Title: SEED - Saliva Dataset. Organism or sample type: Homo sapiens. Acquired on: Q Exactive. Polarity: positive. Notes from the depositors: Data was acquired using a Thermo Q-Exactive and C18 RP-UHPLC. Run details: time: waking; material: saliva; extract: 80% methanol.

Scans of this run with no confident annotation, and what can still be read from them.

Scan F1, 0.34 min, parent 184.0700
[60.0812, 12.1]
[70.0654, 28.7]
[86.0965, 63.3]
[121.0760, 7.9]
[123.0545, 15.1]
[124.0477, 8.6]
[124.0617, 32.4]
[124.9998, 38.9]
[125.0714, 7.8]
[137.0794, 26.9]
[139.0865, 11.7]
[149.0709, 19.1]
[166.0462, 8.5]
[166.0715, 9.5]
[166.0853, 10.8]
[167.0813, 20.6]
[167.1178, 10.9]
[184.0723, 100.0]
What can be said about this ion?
Small ions: 121.0760 C7H9N2+, 70.0654 C4H8N+, 60.0812 C3H10N+.

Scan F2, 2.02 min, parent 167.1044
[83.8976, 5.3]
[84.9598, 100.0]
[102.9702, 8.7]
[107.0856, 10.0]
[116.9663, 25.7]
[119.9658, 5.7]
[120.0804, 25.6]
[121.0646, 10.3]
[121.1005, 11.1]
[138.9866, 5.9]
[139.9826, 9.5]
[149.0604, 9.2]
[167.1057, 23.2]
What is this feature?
Reads as inorganic or metal-containing ion. Confidence 0.80.

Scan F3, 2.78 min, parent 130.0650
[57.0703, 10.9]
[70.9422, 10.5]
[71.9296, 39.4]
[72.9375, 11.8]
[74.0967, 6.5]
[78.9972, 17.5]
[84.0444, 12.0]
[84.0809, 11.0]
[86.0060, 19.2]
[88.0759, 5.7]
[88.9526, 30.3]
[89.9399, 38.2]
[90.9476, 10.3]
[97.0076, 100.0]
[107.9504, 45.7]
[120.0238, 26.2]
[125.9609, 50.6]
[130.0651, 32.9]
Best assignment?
Tentative composition C9H8N+. Much of the strong signal is not assigned to this ion.

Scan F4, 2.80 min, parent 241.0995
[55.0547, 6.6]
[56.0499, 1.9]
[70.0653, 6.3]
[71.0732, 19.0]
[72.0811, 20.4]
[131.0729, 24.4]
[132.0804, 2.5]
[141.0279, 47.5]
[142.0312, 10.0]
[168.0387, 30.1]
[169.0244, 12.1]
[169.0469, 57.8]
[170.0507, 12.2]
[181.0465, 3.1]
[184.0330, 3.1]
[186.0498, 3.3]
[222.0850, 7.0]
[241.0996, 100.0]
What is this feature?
Small ions: 72.0811 C4H10N+, 70.0653 C4H8N+, 55.0547 C4H7+.

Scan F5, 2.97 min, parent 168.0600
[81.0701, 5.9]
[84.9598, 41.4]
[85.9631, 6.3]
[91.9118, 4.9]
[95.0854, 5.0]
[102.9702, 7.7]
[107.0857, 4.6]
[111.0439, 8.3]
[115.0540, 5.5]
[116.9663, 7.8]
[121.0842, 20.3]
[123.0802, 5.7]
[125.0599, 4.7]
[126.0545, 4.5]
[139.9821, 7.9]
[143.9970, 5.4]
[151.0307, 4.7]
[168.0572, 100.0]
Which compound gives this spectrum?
Small ions: 123.0802 C8H11O+, 107.0857 C8H11+, 95.0854 C7H11+, 81.0701 C6H9+.

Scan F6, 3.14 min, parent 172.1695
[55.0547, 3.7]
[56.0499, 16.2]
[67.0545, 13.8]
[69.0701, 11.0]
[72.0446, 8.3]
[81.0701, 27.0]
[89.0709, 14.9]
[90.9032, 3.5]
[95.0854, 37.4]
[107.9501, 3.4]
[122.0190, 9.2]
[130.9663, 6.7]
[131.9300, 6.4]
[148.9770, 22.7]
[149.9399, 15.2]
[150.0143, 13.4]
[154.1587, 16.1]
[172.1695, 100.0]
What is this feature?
Likely formula C10H21NO ([M+H]+, ion C10H22NO+). Confidence 0.84.
Peak formulas, by exact mass: 172.1695 C10H22NO+ precursor; 154.1587 C10H20N+ loss of H2O; 95.0854 C7H11+ loss of C3H11NO; 81.0701 C6H9+ loss of C4H13NO; 72.0446 C3H6NO+ loss of C7H16; 69.0701 C5H9+ loss of C5H13NO; 67.0545 C5H7+ loss of C5H15NO; 56.0499 C3H6N+ loss of C7H16O; 55.0547 C4H7+ loss of C6H15NO

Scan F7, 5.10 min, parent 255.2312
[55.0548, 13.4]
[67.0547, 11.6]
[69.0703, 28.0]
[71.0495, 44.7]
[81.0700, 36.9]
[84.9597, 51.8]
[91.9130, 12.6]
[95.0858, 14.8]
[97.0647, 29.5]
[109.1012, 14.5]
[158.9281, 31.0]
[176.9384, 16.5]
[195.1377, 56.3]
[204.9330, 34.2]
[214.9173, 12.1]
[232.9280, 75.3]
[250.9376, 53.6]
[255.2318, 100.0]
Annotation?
Composition C16H31O2+; not identified further. Much of the strong signal is not assigned to this ion.

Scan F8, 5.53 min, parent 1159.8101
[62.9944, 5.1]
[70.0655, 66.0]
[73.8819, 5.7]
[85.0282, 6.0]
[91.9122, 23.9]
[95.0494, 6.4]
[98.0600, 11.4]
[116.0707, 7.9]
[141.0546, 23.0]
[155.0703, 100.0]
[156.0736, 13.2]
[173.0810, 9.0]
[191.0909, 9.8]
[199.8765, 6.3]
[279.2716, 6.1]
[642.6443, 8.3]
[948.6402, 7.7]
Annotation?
Small ions: 173.0810 C8H13O4+, 155.0703 C8H11O3+, 141.0546 C7H9O3+, 116.0707 C5H10NO2+, 98.0600 C5H8NO+, 95.0494 C6H7O+, 85.0282 C4H5O2+, 70.0655 C4H8N+.

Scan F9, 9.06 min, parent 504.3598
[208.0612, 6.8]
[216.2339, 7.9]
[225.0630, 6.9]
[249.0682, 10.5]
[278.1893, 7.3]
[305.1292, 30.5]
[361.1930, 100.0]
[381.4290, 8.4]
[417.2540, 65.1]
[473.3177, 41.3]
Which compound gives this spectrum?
Tentative composition C30H51NO3P+. Another ion of the same compound would help confirm this. Confidence 0.57.
Peak formulas, by exact mass: 473.3177 C29H46O3P+ loss of CH5N; 417.2540 C25H38O3P+ loss of C5H13N; 361.1930 C21H30O3P+ loss of C9H21N; 305.1292 C17H22O3P+ loss of C13H29N; 249.0682 C13H14O3P+

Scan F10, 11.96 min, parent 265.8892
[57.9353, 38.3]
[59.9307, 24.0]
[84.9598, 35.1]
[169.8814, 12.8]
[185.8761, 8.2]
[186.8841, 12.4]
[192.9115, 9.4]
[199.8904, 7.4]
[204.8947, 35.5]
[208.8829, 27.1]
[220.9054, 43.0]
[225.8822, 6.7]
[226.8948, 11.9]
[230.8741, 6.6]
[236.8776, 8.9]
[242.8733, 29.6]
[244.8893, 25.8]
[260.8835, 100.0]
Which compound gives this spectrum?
Reads as inorganic or metal-containing ion. Confidence 0.80.
